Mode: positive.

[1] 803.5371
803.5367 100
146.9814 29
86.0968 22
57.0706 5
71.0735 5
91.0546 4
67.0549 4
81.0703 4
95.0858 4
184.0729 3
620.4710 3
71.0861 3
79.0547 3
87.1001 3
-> Likely the lipid PC 36:5 (C44H78NO8P, [M+Na]+). What was isolated is the M+1 isotope of that ion. RT 14.6 min.

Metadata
Species: Homo sapiens
Study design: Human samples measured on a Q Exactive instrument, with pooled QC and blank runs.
Run details: method: Q Exactive
Data set: data grenoble-08-06-2020-blabla
Accession: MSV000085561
